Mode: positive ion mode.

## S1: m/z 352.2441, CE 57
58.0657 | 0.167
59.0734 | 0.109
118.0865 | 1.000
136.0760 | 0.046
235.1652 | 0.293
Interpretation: Low-mass fragments fit 118.0865 C5H12NO2+, 58.0657 C3H8N+. Candidate ion formulas, none certain: C15H34N3O6+ (94% of fragment height). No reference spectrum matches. Retention 2.4 min.

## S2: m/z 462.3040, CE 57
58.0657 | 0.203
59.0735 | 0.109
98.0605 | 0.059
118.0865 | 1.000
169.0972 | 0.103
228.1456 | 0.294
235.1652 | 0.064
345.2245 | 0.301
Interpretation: Low-mass fragments fit 169.0972 C8H13N2O2+, 118.0865 C5H12NO2+, 98.0605 C5H8NO+, 58.0657 C3H8N+. Candidate ion formulas, none certain: C19H40N7O6+ (97% of fragment height). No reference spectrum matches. Retention 2.4 min.

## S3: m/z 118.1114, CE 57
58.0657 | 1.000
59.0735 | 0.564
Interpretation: Reads as multiply charged ion. Another ion of the same compound would help confirm this. Estimated probability 0.90. The spectrum may be mixed. Retention 2.4 min.

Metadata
Mass spectrometer: Thermo Q Exactive HF hybrid Orbitrap
Preparation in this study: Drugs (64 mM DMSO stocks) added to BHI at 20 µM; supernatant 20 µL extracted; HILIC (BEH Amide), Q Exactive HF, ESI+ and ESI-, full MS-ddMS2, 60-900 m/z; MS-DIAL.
Run type: medium control
Medium: Brain Heart Infusion
Material: bacterial growth medium
Treatment: Clonidinehydrochloride
Dose: 20 µM
Dataset: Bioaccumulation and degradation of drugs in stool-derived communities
